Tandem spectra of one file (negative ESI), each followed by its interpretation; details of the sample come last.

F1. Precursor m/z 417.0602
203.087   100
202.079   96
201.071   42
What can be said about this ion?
No formula scored well. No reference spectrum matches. Observed at 3.4 min. Energy setting: 40.

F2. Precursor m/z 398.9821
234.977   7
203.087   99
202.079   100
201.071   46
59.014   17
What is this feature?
Probably not a sample metabolite as such: copper adduct ion, CuC12H16O9S-. Observed at 3.4 min. Energy setting: 40.

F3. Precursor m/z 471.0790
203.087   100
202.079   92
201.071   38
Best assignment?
Candidate ion formulas, none certain: C19H19O14- (89% of fragment height). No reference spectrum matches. Observed at 3.4 min. Energy setting: 40.

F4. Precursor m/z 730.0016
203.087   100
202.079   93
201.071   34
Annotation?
Candidate ion formulas, none certain: C25H16NO25- (82% of fragment height). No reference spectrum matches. The spectrum may be mixed. Observed at 3.5 min. Energy setting: 40.

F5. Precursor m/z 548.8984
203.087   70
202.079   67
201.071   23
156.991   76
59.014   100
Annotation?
Probably not a sample metabolite as such: salt cluster ion, C6H8O14F6P2Na3-. Observed at 3.7 min. Energy setting: 40.

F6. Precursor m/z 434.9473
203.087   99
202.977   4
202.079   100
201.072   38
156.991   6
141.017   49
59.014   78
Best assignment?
Probably not a sample metabolite as such: salt cluster ion, C8H15O12PNaK2-. Observed at 3.7 min. Energy setting: 40.

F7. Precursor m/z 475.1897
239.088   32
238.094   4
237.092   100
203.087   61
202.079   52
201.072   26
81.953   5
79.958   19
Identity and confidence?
Tentative composition C16H35N4O8S2-. Another ion of the same compound would help confirm this. Observed at 3.9 min. Energy setting: 40.
Assigned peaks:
m/z 239.088 C7H15N2O7-

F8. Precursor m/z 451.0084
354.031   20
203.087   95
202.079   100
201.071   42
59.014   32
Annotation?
Probably not a sample metabolite as such: copper adduct ion, CuC13H21O11Cl-. Observed at 4.0 min. Energy setting: 40.

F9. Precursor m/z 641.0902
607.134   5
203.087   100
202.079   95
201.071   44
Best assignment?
Candidate ion formulas, none certain: C26H26O17P- (86% of fragment height). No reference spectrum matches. Observed at 4.0 min. Energy setting: 40.

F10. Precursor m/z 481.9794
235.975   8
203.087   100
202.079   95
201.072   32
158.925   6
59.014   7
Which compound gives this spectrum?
Probably not a sample metabolite as such: copper adduct ion, CuC15H17NO11S-. Observed at 4.0 min. Energy setting: 40.

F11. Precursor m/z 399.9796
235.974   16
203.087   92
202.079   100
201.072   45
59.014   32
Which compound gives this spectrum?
Probably not a sample metabolite as such: salt cluster ion, C8H14NO10PNa2K-. This scan alone may not settle the call. Observed at 4.0 min. Energy setting: 40.

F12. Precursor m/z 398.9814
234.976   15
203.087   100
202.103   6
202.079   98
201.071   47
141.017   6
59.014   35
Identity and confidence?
Probably not a sample metabolite as such: copper adduct ion, CuC12H16O9S-. Observed at 4.0 min. Energy setting: 40.

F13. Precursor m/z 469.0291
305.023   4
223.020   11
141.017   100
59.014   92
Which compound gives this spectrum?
Probably not a sample metabolite as such: salt cluster ion, C12H18O12Na5-. Observed at 4.0 min. Energy setting: 40.

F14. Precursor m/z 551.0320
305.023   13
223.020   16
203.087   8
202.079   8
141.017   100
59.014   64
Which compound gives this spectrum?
Probably not a sample metabolite as such: salt cluster ion, C14H21O14Na6-. Observed at 4.0 min. Energy setting: 40.

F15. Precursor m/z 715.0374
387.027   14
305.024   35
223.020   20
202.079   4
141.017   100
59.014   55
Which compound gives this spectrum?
Probably not a sample metabolite as such: salt cluster ion, C18H27O18Na8-. Observed at 4.0 min. Energy setting: 40.

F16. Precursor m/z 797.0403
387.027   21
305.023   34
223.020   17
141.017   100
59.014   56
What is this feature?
Probably not a sample metabolite as such: salt cluster ion, C20H30O20Na9-. Observed at 4.0 min. Energy setting: 40.

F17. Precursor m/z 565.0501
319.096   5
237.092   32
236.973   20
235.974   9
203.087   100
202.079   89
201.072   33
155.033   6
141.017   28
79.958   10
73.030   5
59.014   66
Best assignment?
Tentative composition C15H23N2O17P2-. Observed at 4.0 min. Energy setting: 50.
Assigned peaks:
m/z 319.096 C13H20O7P-
m/z 235.974 C2H8NO8P2-
m/z 73.030 C3H5O2-
m/z 59.014 C2H3O2-
Ranked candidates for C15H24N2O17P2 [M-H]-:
0.30 Uridine diphosphate glucose, O=c1nc(O)ccn1C1OC(COP(=O)(O)OP(=O)(O)OC2OC(CO)C(O)C(O)C2O)C(O)C1O
0.70 other

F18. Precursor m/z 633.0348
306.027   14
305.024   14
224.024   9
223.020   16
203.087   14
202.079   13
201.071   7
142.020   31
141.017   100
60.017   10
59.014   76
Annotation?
Tentative composition C16H24N2NaO19P2-. Another ion of the same compound would help confirm this. Observed at 4.0 min. Energy setting: 40.
Assigned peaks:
m/z 141.017 C4H6NaO4-
m/z 59.014 C2H3O2-

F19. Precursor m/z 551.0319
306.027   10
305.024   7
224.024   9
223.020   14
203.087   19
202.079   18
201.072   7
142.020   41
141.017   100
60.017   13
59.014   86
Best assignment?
Probably not a sample metabolite as such: salt cluster ion, C14H21O14Na6-. Observed at 4.0 min. Energy setting: 40.

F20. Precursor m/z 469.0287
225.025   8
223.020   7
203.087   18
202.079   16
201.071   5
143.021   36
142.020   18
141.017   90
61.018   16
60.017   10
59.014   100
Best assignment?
Probably not a sample metabolite as such: salt cluster ion, C12H18O12Na5-. Observed at 4.0 min. Energy setting: 40.

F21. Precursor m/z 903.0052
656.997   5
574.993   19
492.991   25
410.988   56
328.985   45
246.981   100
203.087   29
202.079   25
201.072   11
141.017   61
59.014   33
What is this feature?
Probably not a sample metabolite as such: salt cluster ion, C20H33O24Na9K-. Observed at 4.0 min. Energy setting: 40.

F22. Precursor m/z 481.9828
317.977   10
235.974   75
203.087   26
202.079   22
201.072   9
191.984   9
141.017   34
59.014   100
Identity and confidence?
Probably not a sample metabolite as such: salt cluster ion, C10H17NO12PNa3K-. Observed at 4.1 min. Energy setting: 40.

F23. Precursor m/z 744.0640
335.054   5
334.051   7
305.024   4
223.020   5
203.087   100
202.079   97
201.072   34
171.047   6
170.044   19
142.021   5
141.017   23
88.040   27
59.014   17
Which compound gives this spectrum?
Small ions: 88.040 C3H6NO2-, 59.014 C2H3O2-. No formula scored well. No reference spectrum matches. Observed at 4.1 min. Energy setting: 40.

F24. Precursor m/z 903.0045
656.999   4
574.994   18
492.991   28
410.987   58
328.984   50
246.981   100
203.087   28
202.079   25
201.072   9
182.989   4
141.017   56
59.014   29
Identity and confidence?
Probably not a sample metabolite as such: salt cluster ion, C18H29N2O25Na10-. Observed at 4.1 min. Energy setting: 40.

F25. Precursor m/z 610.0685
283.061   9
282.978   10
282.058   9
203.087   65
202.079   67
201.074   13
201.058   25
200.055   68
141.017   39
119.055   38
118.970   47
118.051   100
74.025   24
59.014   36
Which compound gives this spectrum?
Small ions: 118.051 C4H8NO3-, 74.025 C2H4NO2-, 59.014 C2H3O2-. No formula scored well. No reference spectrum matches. Observed at 4.1 min. Energy setting: 40.

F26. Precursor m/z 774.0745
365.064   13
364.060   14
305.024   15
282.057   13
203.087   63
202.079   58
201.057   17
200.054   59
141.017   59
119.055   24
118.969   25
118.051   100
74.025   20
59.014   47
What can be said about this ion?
Small ions: 118.051 C4H8NO3-, 74.025 C2H4NO2-, 59.014 C2H3O2-. No formula scored well. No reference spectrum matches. Observed at 4.1 min. Energy setting: 40.

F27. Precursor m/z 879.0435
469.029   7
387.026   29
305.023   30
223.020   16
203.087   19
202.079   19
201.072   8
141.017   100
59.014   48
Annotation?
Probably not a sample metabolite as such: salt cluster ion, C22H33O22Na10-. Observed at 4.1 min. Energy setting: 40.

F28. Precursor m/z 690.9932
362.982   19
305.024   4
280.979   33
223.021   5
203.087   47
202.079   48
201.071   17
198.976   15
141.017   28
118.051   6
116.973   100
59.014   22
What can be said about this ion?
Probably not a sample metabolite as such: salt cluster ion, C16H24O16ClNa8-. Observed at 4.1 min. Energy setting: 40.

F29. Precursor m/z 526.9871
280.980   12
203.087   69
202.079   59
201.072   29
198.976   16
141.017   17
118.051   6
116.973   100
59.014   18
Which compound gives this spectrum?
Small ions: 118.051 C4H8NO3-, 59.014 C2H3O2-. No formula scored well. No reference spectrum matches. Observed at 4.1 min. Energy setting: 40.

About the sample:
MS platform: Thermo Orbitrap Exploris 120
Run type: pooled QC
This injection: material: Colon; chromatography: HILIC; Atlantis Premier BEH Z-HILIC Column (2.1 × 100 mm, 1.7 μm)
Project: Metabolic Flux Analysis of Glycolysis and the Pentose Phosphate Pathway Using U-¹³C-Glucose Stable Isotope Tracing in WT type and TIGAR-knockout HIEC-6 cells
